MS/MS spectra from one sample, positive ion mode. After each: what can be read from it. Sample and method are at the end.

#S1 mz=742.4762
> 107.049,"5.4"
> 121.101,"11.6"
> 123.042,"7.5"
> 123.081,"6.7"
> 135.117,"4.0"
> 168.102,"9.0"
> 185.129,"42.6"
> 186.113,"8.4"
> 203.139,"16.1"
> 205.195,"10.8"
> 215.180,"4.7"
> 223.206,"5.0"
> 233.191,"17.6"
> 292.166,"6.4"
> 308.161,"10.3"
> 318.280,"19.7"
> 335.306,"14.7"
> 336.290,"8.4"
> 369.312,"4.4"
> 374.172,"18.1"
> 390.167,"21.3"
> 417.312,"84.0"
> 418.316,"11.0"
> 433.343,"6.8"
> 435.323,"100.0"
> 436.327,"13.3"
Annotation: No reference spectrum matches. Formula: undetermined. Fragments with one fitting formula: 123.081 C8H11O+, 121.101 C9H13+, 107.049 C7H7O+. Retention 7.5 min.

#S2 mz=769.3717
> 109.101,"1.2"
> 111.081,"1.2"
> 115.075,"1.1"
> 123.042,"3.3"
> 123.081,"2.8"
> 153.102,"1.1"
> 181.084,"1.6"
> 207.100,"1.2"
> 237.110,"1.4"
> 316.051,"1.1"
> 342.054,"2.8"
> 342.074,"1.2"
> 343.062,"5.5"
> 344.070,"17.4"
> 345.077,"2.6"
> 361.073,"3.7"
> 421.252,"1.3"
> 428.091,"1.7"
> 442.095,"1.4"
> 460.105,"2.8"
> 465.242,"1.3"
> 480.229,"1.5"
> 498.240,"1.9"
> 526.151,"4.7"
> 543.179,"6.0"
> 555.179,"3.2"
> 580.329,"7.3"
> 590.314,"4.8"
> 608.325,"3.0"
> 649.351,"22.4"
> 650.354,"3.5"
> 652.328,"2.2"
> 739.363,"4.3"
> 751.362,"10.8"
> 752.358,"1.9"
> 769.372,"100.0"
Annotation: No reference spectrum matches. Formula: undetermined. Neutral losses: H2O to 751.362, CH2O to 739.363. Fragments with one fitting formula: 123.081 C8H11O+, 111.081 C7H11O+, 109.101 C8H13+. Retention 8.1 min.

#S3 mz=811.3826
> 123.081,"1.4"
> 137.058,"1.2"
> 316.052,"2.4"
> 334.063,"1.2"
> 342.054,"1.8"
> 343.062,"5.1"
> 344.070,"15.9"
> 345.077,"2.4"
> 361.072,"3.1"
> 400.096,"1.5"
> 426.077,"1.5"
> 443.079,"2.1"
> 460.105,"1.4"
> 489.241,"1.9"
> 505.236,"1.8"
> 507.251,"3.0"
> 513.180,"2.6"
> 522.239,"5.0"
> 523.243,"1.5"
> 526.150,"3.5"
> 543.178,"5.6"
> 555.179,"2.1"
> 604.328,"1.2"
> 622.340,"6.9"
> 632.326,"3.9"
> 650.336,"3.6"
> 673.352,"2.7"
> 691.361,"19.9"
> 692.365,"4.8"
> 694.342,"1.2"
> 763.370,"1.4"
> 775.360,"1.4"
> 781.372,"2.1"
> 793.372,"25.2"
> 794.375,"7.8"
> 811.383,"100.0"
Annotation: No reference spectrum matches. Formula: undetermined. Neutral losses: H2O to 793.372. Fragments with one fitting formula: 123.081 C8H11O+. Retention 7.7 min.

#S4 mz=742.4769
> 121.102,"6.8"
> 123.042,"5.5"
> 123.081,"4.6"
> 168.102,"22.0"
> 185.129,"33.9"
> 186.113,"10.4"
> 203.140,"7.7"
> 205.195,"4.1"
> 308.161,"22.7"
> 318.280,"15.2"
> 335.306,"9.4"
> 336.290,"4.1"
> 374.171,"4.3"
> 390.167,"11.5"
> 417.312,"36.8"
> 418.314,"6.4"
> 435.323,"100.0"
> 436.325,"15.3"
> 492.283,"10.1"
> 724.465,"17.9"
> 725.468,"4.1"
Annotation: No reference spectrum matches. Candidate ion formulas, none certain: C45H64N3O6+, score 0.23. Neutral losses: H2O to 724.465. Fragments with one fitting formula: 121.102 C9H13+. Retention 7.6 min.

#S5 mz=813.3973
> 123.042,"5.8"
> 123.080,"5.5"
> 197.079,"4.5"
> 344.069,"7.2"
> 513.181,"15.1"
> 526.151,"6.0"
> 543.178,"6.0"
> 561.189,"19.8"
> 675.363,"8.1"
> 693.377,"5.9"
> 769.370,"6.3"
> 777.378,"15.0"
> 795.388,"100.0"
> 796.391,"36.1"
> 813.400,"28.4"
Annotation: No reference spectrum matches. Formula: undetermined. Neutral losses: H2O to 795.388, 2 H2O to 777.378. Retention 8.1 min.

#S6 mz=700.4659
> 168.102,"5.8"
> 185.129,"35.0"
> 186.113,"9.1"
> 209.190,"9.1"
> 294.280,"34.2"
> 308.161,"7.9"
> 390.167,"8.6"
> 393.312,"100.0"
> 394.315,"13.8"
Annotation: Likely formula C38H61N5O7 ([M+H]+, ion C38H62N5O7+). Likely class: Carboxylic acids and derivatives. This scan alone may not settle the call. (p = 0.82). Retention 7.9 min.
Chance of each structure for C38H61N5O7 [M+H]+: CCCCCCCCCCCC=CC(=O)N(O)CCCCCNC(=O)CCC(=O)N(O)CCCCCNC(=O)C1COC(c2ccccc2)=N1 (in silico) (0.19); not listed (0.81)
Peak formulas, by exact mass: 393.312: C23H41N2O3+; 390.167: C19H24N3O6+; 308.161: C15H22N3O4+; 294.280: C19H36NO+; 209.190: C14H25O+; 186.113: C9H16NO3+; 185.129: C9H17N2O2+; 168.102: C9H14NO2+

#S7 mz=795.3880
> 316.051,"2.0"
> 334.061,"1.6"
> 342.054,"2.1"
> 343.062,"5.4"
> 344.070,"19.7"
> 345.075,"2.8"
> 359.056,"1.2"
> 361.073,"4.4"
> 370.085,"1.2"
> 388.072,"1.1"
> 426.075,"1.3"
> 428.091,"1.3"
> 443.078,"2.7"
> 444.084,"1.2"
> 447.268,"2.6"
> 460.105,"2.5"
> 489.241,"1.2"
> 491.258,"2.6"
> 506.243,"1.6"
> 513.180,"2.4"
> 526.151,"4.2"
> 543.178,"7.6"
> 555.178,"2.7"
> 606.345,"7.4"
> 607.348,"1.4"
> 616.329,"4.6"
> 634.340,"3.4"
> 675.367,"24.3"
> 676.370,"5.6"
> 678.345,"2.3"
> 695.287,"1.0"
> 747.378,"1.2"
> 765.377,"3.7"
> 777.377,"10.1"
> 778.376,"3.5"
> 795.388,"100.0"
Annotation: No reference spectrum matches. Formula: undetermined. Neutral losses: H2O to 777.377, CH2O to 765.377. Retention 8.1 min.

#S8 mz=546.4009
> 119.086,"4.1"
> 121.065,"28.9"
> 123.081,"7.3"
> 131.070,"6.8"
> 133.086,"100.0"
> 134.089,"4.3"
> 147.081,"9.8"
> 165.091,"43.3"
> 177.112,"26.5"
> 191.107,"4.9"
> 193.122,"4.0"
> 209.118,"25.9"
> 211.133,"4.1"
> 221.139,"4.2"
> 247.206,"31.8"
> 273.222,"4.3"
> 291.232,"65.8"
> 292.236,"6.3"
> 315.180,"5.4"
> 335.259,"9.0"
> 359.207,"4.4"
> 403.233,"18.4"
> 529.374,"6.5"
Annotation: [M+NH4]+ of C29H52O8; a weak lead is CCCCCCCCCc1ccc(OCCOCCOCCOCCOCCOCCOCCO)cc1 or something close to it. (p = 0.51). Retention 7.7 min.
Chance of each structure for C29H52O8 [M+NH4]+: CCCCCCCCCc1ccc(OCCOCCOCCOCCOCCOCCOCCO)cc1 (0.21); CCCCCCC(C)(C)c1ccc(OCCOCCOCCOCCOCCOCCOCCO)cc1 (0.17); not listed (0.62)
Peak formulas, by exact mass: 529.374: C29H53O8+ (loss of NH3); 403.233: C20H35O8+; 359.207: C18H31O7+; 315.180: C16H27O6+; 291.232: C19H31O2+; 273.222: C19H29O+; 247.206: C17H27O+; 211.133: C12H19O3+; 209.118: C12H17O3+; 193.122: C12H17O2+; 191.107: C12H15O2+; 165.091: C10H13O2+; 147.081: C10H11O+; 131.070: C6H11O3+; 123.081: C8H11O+; 121.065: C8H9O+; 119.086: C9H11+

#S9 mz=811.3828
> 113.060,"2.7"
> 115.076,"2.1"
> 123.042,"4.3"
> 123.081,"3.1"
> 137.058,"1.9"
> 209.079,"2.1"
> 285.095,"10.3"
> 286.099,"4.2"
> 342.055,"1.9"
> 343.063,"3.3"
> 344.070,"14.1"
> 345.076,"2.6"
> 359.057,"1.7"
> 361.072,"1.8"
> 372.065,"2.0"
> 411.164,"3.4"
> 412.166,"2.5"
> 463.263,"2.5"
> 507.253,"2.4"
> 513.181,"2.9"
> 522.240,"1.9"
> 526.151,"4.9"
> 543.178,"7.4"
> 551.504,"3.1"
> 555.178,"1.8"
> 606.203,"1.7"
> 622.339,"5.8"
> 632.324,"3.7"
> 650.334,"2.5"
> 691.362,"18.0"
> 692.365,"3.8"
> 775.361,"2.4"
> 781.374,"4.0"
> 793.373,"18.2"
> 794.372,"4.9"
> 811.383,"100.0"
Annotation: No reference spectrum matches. Formula: undetermined. Neutral losses: H2O to 793.373, CH2O to 781.374, 2 H2O to 775.361. Fragments with one fitting formula: 123.081 C8H11O+, 115.076 C6H11O2+. Retention 7.8 min.

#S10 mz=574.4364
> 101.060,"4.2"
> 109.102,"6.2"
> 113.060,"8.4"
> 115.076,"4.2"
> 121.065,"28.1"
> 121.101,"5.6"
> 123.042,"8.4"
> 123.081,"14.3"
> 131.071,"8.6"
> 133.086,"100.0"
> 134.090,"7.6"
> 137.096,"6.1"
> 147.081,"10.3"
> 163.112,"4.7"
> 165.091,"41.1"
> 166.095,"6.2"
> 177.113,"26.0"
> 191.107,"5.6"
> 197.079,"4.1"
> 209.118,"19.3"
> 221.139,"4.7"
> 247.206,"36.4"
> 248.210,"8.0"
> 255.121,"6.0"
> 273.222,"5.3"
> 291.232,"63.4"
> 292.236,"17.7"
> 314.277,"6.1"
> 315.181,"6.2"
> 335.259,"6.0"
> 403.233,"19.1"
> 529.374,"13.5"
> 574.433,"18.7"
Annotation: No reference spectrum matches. Formula: undetermined. Fragments with one fitting formula: 137.096 C9H13O+, 133.086 C6H13O3+, 131.071 C6H11O3+, 123.081 C8H11O+, 121.101 C9H13+, 121.065 C8H9O+, 113.060 C6H9O2+, 109.102 C8H13+. Retention 7.7 min.

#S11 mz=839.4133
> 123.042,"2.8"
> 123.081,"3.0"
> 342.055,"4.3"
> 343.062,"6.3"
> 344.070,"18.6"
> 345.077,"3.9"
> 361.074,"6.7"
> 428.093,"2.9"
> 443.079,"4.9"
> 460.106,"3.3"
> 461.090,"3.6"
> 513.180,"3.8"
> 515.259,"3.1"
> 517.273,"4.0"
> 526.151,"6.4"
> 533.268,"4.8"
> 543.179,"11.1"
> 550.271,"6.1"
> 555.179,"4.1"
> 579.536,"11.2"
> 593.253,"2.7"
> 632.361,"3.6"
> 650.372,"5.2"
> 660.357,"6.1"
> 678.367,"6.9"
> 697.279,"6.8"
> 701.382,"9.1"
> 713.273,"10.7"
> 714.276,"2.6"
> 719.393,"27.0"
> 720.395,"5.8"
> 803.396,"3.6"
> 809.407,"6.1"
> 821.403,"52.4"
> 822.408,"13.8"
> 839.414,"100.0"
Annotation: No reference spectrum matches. Formula: undetermined. Neutral losses: H2O to 821.403. Fragments with one fitting formula: 123.081 C8H11O+. Retention 7.9 min.

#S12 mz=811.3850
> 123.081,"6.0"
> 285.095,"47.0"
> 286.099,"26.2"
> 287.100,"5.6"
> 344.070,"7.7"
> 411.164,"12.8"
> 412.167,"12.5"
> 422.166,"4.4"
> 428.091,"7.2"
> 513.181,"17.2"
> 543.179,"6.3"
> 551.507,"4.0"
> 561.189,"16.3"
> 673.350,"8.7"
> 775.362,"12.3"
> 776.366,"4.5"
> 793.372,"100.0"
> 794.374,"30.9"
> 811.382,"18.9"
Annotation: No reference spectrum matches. Formula: undetermined. Neutral losses: H2O to 793.372, 2 H2O to 775.362. Fragments with one fitting formula: 123.081 C8H11O+. Retention 7.8 min.

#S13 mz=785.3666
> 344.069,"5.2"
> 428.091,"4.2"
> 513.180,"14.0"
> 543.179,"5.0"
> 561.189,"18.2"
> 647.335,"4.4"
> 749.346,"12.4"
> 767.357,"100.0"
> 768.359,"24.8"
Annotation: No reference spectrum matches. Formula: undetermined. Neutral losses: H2O to 767.357, 2 H2O to 749.346. Retention 7.6 min.

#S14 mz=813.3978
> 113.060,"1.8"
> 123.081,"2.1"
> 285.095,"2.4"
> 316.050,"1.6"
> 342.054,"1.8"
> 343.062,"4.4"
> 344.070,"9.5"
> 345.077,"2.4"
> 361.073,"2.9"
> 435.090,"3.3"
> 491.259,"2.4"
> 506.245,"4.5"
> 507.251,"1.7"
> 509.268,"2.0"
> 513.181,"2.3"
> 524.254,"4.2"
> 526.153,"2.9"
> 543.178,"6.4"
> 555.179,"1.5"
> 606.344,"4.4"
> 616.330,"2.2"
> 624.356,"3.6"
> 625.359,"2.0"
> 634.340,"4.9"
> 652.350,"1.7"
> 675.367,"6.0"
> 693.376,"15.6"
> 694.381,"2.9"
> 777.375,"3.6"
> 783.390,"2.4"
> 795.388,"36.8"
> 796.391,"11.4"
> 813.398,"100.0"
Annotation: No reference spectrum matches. Formula: undetermined. Neutral losses: H2O to 795.388. Fragments with one fitting formula: 123.081 C8H11O+. Retention 7.6 min.

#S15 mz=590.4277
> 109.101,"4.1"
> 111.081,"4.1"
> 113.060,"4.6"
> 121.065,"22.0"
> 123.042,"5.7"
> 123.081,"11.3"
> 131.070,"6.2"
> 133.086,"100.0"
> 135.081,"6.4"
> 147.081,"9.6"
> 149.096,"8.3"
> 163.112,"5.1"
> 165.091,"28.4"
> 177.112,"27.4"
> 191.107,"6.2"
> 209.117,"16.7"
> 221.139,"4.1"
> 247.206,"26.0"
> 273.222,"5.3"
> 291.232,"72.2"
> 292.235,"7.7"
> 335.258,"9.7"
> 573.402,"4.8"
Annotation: [M+NH4]+ of C31H56O9; a weak lead is CCCCCCCCCc1ccc(OCCOCCOCCOCCOCCOCCOCCOCCO)cc1 or something close to it. (p = 0.52). Retention 7.8 min.
Chance of each structure for C31H56O9 [M+NH4]+: CCCCCCCCCc1ccc(OCCOCCOCCOCCOCCOCCOCCOCCO)cc1 (0.32); CCCCCCC(C)(C)c1ccc(OCCOCCOCCOCCOCCOCCOCCOCCO)cc1 (0.06); CCC(C)CCC(CC)c1ccc(OCCOCCOCCOCCOCCOCCOCCOCCO)cc1 (0.04); CCCCC(CCCC)c1ccc(OCCOCCOCCOCCOCCOCCOCCOCCO)cc1 (0.04); CCCCCC(C)(CC)c1ccc(OCCOCCOCCOCCOCCOCCOCCOCCO)cc1 (0.03); not listed (0.51)
Peak formulas, by exact mass: 573.402: C31H57O9+ (loss of NH3); 291.232: C19H31O2+; 273.222: C19H29O+; 247.206: C17H27O+; 209.117: C12H17O3+; 191.107: C12H15O2+; 165.091: C10H13O2+; 163.112: C11H15O+; 149.096: C10H13O+; 147.081: C10H11O+; 135.081: C9H11O+; 131.070: C6H11O3+; 123.081: C8H11O+; 121.065: C8H9O+; 113.060: C6H9O2+; 111.081: C7H11O+; 109.101: C8H13+

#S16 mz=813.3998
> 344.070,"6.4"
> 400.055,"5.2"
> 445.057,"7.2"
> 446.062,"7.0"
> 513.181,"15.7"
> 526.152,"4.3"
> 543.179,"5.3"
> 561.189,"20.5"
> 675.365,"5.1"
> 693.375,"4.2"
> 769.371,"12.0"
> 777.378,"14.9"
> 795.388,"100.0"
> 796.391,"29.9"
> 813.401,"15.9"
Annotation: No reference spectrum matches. Formula: undetermined. Neutral losses: H2O to 795.388, 2 H2O to 777.378. Retention 8.1 min.

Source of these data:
Organism or sample type: Streptomyces sp.
Acquired on: Q Exactive
Sample: extract: methanol; time: 14 days; method: C18 reversed phase, positive mode DDA, Q Exactive; medium: ISP-2 agar; material: culture extract
Dataset: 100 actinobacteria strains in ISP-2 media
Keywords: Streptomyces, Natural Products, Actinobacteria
